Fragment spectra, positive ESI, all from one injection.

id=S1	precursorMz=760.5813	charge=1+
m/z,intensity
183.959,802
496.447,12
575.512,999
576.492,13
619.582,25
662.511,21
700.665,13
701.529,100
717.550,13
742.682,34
Tentative composition C42H83NO8P+. This scan alone may not settle the call. Observed at 2796 s.

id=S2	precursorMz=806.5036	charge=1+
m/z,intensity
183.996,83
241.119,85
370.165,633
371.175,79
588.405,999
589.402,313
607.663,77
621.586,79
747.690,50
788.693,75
C48H69N3NaO6+; most likely C48H69N3O6 as [M+Na]+. No structure assigned. Likely class: Benzene and substituted derivatives. This scan alone may not settle the call. Confidence 0.75. Observed at 2813 s.
Ranked candidates for C48H69N3O6 [M+Na]+: Irganox 3114, CC(C)(C)c1cc(Cn2c(=O)n(Cc3cc(C(C)(C)C)c(O)c(C(C)(C)C)c3)c(=O)n(Cc3cc(C(C)(C)C)c(O)c(C(C)(C)C)c3)c2=O)cc(C(C)(C)C)c1O (0.30) | something else (0.70)
Peak assignments: m/z 183.996 C3H3N3NaO5+ | m/z 370.165 C21H24NO5+ | m/z 588.405 C38H54NO4+

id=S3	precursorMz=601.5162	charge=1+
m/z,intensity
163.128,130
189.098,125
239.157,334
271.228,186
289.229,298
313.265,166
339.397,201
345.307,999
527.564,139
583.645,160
Ion formula C39H69O4+; adduct and structure open. This scan alone may not settle the call. Much of the strong signal is not assigned to this ion. Observed at 2817 s.

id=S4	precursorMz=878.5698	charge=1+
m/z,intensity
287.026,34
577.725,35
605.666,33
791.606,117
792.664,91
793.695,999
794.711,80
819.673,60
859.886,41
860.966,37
Tentative composition C45H85NO13P+. Another ion of the same compound would help confirm this. Much of the strong signal is not assigned to this ion. Observed at 2821 s.

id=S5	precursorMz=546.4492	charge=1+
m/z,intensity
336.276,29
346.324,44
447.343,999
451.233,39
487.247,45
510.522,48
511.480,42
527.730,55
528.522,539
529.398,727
Tentative composition C34H60NO4+. This scan alone may not settle the call. Observed at 2826 s.

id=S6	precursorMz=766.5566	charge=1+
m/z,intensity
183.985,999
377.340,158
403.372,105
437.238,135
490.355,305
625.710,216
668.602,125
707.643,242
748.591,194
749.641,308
Tentative composition C40H81NO10P+. Observed at 2829 s.

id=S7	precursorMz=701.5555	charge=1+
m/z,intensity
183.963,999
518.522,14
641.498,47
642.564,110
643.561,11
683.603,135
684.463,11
Tentative composition C39H78N2O6P+. This scan alone may not settle the call. Much of the strong signal is not assigned to this ion. Observed at 2833 s.

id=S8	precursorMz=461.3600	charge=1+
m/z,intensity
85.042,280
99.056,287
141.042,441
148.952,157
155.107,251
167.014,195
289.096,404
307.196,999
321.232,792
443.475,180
Tentative composition C29H49O4+. This scan alone may not settle the call. Much of the strong signal is not assigned to this ion. Observed at 2835 s.

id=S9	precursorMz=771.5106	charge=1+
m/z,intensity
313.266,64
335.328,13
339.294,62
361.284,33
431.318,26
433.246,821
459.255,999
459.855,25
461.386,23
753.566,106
Tentative composition C40H77NaO10P+. Observed at 2839 s.

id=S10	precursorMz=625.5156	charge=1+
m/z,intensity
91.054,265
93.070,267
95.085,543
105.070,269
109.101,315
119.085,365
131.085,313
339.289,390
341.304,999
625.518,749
Tentative composition C41H69O4+. Observed at 2840 s.
Peak assignments: m/z 91.054 C7H7+ | m/z 93.070 C7H9+ | m/z 95.085 C7H11+ | m/z 105.070 C8H9+ | m/z 109.101 C8H13+ | m/z 119.085 C9H11+ | m/z 131.085 C10H11+ | m/z 339.289 C21H39O3+ | m/z 341.304 C21H41O3+ | m/z 625.518 C41H69O4+ precursor

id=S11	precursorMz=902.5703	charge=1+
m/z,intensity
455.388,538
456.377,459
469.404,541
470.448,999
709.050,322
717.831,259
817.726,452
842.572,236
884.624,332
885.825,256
Tentative composition C47H85NO13P+. This scan alone may not settle the call. Confidence 0.72. Observed at 2843 s.
Peak assignments: m/z 455.388 C31H51O2+ | m/z 469.404 C32H53O2+

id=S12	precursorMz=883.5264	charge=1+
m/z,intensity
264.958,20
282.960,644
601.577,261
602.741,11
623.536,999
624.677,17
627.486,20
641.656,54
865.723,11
C45H81NaO13P+; most likely C45H81O13P as [M+Na]+. No structure assigned. Likely class: Glycerophospholipids. This scan alone may not settle the call. Confidence 0.90. Observed at 2844 s.
Peak assignments: m/z 282.960 C8H5NaO8P+ | m/z 601.577 C37H77O5+

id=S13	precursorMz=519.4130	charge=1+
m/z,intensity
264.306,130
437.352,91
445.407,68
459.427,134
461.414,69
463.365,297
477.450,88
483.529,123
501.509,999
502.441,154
Tentative composition C31H55N2O4+. This scan alone may not settle the call. Observed at 2845 s.

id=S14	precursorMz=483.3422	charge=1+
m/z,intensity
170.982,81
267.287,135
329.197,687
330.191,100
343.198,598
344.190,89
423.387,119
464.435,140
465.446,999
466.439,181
Ion formula C29H48NaO4+; adduct and structure open. This scan alone may not settle the call. Observed at 2849 s.

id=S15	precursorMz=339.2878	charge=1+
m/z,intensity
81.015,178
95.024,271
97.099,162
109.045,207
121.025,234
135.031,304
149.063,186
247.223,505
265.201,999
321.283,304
Ion formula C21H39O3+; adduct and structure open. This scan alone may not settle the call. Much of the strong signal is not assigned to this ion. Observed at 2851 s.

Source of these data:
Sample origin: Homo sapiens
MS platform: LTQ Orbitrap Velos
Preparation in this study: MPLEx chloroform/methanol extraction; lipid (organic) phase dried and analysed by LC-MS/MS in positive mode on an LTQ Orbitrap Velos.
This injection: time: 3 hours; treatment: MERS-CoV delta4b mutant infection; material: Calu-3 2B4 cells; method: lipidomics, positive mode
Data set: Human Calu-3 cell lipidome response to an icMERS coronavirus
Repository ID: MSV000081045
